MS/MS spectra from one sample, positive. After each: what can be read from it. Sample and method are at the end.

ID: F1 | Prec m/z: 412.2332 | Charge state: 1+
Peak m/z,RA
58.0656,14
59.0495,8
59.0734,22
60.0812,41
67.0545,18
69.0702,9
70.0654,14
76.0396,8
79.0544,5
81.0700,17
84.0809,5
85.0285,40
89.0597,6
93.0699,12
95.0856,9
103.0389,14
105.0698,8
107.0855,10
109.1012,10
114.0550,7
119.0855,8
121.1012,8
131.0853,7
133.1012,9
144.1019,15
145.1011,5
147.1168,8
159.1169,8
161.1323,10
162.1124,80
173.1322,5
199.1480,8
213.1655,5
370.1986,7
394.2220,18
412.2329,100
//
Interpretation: Precursor loses H2O to 394.2220. Peaks explained: 162.1124 C7H16NO3+, 85.0285 C4H5O2+, 67.0545 C5H7+, 60.0812 C3H10N+. Ion formula probably C21H34NO7+. Confidence 0.54. Observed at 4.4 min.

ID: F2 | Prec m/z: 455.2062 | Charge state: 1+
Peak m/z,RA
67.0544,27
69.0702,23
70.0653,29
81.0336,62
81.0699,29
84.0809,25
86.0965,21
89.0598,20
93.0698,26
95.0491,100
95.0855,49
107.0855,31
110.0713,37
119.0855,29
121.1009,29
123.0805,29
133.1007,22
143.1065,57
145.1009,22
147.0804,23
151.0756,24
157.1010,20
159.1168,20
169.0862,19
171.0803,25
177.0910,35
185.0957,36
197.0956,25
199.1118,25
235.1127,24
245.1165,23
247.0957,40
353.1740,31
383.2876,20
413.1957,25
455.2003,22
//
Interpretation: Precursor loses C2H2O to 413.1957. Fragments with one fitting formula: 143.1065 C8H15O2+, 110.0713 C5H8N3+, 95.0855 C7H11+, 95.0491 C6H7O+, 81.0336 C5H5O+. Observed at 4.4 min.

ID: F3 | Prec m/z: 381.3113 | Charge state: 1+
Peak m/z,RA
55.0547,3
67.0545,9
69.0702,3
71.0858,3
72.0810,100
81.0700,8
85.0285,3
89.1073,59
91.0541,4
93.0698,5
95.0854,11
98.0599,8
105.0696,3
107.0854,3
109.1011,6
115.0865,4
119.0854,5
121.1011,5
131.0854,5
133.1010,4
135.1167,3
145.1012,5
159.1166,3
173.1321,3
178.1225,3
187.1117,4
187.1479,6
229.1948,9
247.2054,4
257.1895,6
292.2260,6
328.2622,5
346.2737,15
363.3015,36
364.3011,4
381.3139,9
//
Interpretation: Precursor loses H2O to 363.3015, H2O + NH3 to 346.2737. Peaks explained: 363.3015 C22H39N2O2+, 89.1073 C4H13N2+, 72.0810 C4H10N+. Likely formula C22H40N2O3 ([M+H]+, ion C22H41N2O3+). Confidence 0.82. Observed at 4.4 min.
Chance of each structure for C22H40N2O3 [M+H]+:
- CCCCCC(O)C=CC1CCC(=O)C1CCCCC(=O)NCCCCN (in silico) 0.11
- something else 0.89

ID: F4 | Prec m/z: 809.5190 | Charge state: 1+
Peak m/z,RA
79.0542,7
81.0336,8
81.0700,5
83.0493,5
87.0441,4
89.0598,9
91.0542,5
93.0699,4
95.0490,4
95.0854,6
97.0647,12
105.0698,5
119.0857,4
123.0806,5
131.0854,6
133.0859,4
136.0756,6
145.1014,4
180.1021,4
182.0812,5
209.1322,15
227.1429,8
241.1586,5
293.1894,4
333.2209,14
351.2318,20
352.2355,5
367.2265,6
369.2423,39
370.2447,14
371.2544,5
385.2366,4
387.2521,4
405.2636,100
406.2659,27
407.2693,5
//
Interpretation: Ion formula probably C48H73O10+. Confidence 0.80. Observed at 4.4 min.

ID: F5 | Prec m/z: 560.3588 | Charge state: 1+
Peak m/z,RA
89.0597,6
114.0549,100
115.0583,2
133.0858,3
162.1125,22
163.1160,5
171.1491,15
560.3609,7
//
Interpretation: Fragments with one fitting formula: 171.1491 C9H19N2O+, 162.1125 C7H16NO3+, 114.0549 C5H8NO2+, 89.0597 C4H9O2+. Ranked ion formulas (unconfirmed): C33H46N5O3+ 0.51. Top candidate: [M+H]+ of C33H45N5O3. Observed at 4.5 min.

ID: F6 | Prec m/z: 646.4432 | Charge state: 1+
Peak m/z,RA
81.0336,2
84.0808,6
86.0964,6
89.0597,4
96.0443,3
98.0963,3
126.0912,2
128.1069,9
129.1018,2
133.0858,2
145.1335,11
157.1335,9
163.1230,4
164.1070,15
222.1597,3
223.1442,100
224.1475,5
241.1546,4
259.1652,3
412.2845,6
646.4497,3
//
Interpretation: Fragments with one fitting formula: 164.1070 C10H14NO+, 157.1335 C8H17N2O+, 145.1335 C7H17N2O+, 128.1069 C7H14NO+, 86.0964 C5H12N+. Ranked ion formulas (unconfirmed): C36H60N3O7+ 0.10. Observed at 4.5 min.

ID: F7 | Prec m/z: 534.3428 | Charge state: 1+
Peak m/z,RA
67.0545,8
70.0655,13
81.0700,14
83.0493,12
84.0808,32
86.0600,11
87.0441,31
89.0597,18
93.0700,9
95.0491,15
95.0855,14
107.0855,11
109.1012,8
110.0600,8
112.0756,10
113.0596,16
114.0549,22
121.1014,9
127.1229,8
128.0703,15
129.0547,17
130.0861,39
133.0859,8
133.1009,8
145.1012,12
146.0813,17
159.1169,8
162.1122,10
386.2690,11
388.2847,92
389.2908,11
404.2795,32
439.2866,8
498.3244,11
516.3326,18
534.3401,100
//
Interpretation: Precursor loses H2O to 516.3326, C6H10O4 to 388.2847. Peaks explained: 404.2795 C24H38NO4+, 388.2847 C24H38NO3+, 130.0861 C6H12NO2+, 84.0808 C5H10N+. Ion formula probably C30H48NO7+. Confidence 0.69. Observed at 4.5 min.

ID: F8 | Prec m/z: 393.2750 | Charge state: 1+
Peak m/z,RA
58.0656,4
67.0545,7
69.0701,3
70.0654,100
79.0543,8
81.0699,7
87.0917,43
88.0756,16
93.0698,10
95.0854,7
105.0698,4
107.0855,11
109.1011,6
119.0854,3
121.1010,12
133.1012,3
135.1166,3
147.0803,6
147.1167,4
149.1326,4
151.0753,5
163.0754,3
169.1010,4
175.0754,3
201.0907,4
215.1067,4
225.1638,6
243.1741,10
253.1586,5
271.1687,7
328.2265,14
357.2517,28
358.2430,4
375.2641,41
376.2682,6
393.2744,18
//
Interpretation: Precursor loses H2O to 375.2641. Likely formula C22H36N2O4 ([M+H]+, ion C22H37N2O4+). Confidence 0.85. Observed at 4.5 min.

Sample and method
Species: Homo sapiens
MS platform: Q Exactive
Study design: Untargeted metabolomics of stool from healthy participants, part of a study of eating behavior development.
Method: C18 RP-UHPLC, Q Exactive, positive mode
Clinical group: healthy
Material: stool
Extract: ethanol-water (9:1)
Dataset: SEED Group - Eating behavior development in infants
